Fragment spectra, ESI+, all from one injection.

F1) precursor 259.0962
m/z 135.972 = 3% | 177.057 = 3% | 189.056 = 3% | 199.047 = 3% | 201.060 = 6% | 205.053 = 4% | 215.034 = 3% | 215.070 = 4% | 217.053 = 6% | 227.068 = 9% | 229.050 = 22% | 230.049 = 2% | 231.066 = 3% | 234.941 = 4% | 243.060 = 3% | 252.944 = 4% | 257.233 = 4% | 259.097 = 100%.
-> Tentatively Xanthoxyletin, COc1c2c(cc3oc(=O)ccc13)OC(C)(C)C=C2 or a related isomer (C15H14O4, [M+H]+). Retention 602 s.

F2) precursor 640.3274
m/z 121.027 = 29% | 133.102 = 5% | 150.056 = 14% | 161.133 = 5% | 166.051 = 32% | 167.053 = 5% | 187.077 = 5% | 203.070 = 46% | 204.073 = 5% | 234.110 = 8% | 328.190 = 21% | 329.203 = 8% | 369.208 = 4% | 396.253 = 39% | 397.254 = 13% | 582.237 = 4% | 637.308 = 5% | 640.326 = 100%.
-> Fragments with one fitting formula: 161.133 C12H17+. Retention 601 s.

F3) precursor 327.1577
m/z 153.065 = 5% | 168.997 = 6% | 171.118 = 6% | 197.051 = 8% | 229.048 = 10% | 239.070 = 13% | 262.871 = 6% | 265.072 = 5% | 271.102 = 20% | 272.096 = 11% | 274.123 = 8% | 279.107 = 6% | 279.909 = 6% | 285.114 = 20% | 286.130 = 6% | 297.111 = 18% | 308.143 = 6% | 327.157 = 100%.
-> Tentative composition C20H23O4+. This scan alone may not settle the call. Retention 619 s.

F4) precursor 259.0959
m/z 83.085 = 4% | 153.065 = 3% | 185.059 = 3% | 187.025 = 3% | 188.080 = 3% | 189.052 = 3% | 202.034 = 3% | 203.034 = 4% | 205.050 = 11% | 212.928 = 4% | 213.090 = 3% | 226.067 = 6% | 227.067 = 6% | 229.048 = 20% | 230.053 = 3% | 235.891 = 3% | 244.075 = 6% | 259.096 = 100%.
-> Ion formula C15H15O4+; adduct and structure open. Retention 601 s.

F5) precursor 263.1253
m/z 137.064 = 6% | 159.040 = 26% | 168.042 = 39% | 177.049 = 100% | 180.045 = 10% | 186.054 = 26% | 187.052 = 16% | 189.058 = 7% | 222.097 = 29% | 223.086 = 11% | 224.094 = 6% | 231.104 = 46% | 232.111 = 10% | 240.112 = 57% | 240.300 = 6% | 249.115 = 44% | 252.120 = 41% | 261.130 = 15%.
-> Tentative composition C15H19O4+. Another ion of the same compound would help confirm this. Some main peaks are unassigned, so the spectrum may be mixed. Retention 598 s.

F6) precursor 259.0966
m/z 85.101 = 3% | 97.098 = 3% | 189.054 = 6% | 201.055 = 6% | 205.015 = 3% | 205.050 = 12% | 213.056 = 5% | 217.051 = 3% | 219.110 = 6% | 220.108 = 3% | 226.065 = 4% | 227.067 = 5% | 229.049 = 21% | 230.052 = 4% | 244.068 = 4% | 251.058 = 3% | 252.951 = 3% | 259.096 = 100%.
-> Ion formula C15H15O4+; adduct and structure open. Retention 606 s.

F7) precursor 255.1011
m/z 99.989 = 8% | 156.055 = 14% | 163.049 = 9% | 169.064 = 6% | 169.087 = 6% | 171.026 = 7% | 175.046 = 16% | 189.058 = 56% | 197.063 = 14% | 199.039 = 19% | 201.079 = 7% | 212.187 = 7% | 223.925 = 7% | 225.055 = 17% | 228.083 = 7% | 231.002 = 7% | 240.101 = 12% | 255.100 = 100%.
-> Tentative composition C16H15O3+. Retention 598 s.

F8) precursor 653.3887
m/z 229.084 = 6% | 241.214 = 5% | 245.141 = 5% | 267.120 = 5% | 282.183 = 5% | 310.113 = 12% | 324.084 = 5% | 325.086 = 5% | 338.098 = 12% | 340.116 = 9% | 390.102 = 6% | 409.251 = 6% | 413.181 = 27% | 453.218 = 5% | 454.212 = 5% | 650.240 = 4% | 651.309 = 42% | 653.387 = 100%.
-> Ion C33H58NaO11+, likely [M+Na]+ of C33H58O11; structure open. This scan alone may not settle the call. Estimated probability 0.82. Retention 601 s.

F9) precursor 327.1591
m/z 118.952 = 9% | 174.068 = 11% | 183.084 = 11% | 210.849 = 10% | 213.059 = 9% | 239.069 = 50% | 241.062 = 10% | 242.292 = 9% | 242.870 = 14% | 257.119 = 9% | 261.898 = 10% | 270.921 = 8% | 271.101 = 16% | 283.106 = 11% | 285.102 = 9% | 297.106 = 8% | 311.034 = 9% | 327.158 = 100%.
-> Tentative composition C20H23O4+. Retention 620 s.

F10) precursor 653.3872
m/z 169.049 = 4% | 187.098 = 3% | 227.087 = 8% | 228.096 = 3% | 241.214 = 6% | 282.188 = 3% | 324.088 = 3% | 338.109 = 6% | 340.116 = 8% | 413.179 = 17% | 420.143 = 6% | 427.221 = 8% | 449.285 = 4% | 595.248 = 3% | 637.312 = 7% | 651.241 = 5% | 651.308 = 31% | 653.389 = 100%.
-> Ion formula C33H58NaO11+; adduct and structure open. This scan alone may not settle the call. Retention 600 s.

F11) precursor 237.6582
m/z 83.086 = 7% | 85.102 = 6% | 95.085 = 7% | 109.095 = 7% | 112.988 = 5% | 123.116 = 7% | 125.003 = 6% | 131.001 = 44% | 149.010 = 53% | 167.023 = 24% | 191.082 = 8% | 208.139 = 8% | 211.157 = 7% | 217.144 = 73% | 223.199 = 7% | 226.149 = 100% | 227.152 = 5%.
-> Unassigned. Retention 624 s.

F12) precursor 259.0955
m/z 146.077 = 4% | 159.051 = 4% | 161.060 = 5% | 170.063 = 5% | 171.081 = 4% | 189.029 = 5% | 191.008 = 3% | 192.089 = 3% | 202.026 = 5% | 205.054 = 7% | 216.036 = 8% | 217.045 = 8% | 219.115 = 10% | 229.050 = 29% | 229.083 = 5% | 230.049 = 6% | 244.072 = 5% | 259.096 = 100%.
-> Tentative composition C15H15O4+. Retention 608 s.

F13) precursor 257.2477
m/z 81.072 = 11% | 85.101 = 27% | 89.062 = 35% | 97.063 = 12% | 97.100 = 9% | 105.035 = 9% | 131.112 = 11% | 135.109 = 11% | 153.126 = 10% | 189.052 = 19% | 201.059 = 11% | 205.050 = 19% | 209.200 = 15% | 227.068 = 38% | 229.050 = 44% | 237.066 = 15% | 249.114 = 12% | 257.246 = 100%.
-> Tentative composition C16H33O2+. Some main peaks are unassigned, so the spectrum may be mixed. Retention 605 s.

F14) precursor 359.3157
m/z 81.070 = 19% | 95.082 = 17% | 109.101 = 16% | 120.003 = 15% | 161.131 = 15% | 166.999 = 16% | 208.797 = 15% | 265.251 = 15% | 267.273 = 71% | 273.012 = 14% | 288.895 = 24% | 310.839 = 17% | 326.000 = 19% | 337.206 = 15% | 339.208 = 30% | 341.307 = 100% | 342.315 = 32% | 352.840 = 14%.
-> Ion formula C21H43O4+; adduct and structure open. Some main peaks are unassigned, so the spectrum may be mixed. Retention 615 s.

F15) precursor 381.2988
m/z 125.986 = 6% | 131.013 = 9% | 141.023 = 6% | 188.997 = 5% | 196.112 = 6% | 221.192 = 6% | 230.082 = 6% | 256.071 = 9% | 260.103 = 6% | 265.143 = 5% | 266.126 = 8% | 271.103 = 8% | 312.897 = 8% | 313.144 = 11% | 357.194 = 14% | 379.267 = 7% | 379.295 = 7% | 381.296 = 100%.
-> Tentative composition C23H41O4+. This scan alone may not settle the call. Retention 614 s.

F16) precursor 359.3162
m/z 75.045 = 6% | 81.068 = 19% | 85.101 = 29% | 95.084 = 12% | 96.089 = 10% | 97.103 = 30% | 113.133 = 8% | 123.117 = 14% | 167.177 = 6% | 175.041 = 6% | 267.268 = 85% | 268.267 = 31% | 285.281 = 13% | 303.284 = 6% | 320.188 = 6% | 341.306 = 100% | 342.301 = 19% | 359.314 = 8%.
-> A weak lead: MG 18:0, C21H42O4, [M+H]+. Estimated probability 0.70. Retention 622 s.

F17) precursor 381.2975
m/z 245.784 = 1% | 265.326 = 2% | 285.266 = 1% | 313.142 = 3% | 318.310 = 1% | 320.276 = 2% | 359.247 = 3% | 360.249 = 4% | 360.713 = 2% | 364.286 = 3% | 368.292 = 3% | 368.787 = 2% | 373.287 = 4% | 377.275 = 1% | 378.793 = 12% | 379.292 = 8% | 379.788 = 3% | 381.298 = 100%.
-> Ion formula C21H42NaO4+; adduct and structure open. Another ion of the same compound would help confirm this. Retention 622 s.

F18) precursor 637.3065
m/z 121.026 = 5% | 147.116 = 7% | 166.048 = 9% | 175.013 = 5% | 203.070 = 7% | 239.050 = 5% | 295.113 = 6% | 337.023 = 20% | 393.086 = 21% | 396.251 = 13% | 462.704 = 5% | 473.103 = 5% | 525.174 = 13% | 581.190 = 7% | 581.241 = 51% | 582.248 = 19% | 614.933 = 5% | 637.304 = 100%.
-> Tentative composition C23H46N6NaO13+. This scan alone may not settle the call. Estimated probability 0.70. Retention 599 s.
Possible structures for C23H46N6O13 [M+Na]+ (probability): 0.16 Neomycin, NCC1OC(OC2C(CO)OC(OC3C(O)C(N)CC(N)C3OC3OC(CN)C(O)C(O)C3N)C2O)C(N)C(O)C1O | 0.84 none of these

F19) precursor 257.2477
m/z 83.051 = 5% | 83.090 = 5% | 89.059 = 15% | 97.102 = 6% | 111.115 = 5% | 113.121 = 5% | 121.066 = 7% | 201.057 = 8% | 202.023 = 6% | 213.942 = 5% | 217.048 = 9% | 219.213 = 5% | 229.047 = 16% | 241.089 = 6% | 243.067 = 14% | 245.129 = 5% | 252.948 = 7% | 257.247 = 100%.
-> Tentative composition C16H33O2+. Retention 604 s.

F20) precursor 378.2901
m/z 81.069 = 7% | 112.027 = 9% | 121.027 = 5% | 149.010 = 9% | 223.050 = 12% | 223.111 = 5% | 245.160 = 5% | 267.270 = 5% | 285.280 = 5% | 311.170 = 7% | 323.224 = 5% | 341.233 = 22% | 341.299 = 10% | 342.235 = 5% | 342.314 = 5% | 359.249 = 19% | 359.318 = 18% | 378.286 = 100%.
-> Losses from the precursor: HCl to 342.314. Retention 625 s.

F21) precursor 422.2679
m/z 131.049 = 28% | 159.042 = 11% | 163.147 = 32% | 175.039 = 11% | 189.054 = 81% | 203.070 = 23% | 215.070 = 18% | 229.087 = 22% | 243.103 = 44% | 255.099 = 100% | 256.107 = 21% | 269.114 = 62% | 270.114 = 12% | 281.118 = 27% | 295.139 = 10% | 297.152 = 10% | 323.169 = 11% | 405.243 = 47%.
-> Ranked ion formulas (unconfirmed): C27H36NO3+, score 0.78. Fragments with one fitting formula: 163.147 C12H19+. Retention 597 s.

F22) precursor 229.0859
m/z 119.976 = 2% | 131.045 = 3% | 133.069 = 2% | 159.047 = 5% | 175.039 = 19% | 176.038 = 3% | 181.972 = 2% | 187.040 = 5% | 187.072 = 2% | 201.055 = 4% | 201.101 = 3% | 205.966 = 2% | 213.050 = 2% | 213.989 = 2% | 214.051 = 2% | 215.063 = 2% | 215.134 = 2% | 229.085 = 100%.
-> Ion C14H13O3+, likely [M+H]+ of C14H12O3; structure open. Class: Coumarins and derivatives. Estimated probability 0.71. Retention 617 s.
Possible structures for C14H12O3 [M+H]+ (probability): 0.15 angenomalin, C=C(C)C1Cc2c(ccc3ccc(=O)oc23)O1 | 0.03 2-prop-1-en-2-yl-2,3-dihydrofuro[2,3-g]chromen-6-one, C=C(C)C1Cc2cc3oc(=O)ccc3cc2O1 | 0.82 none of these

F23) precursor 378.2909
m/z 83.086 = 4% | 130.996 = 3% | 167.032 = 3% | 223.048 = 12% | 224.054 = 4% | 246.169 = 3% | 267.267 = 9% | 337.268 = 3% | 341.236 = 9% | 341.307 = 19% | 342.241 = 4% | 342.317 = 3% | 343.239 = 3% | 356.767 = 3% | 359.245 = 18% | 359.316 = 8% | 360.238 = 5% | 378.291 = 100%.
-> Fragments with one fitting formula: 83.086 C6H11+. Retention 622 s.

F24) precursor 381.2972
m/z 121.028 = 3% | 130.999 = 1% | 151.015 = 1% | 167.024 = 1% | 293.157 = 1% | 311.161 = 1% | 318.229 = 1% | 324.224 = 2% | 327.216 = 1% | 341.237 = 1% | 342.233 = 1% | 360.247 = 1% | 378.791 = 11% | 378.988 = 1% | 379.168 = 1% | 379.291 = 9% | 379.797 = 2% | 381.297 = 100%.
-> Ion formula C21H42NaO4+; adduct and structure open. Another ion of the same compound would help confirm this. Retention 625 s.

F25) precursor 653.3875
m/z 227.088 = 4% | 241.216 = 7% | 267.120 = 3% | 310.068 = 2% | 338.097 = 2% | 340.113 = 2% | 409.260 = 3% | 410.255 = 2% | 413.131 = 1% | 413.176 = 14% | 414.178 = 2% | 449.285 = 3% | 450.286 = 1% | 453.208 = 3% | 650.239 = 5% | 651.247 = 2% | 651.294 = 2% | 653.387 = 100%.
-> Ion C33H58NaO11+, likely [M+Na]+ of C33H58O11; structure open. This scan alone may not settle the call. Estimated probability 0.85. Retention 603 s.

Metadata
Organism: Citrus sinensis
MS platform: maXis 4G
Preparation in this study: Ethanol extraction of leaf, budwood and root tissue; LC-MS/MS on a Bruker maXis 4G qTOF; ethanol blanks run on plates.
Disease rating: 2.5
Extract: ethanol
Genotype: rootstock 897 (Cleo x Flying Dragon Trifoliate)
Setting: orchard grove
Material: Roots
Strain: Ruby Red scion
Dataset: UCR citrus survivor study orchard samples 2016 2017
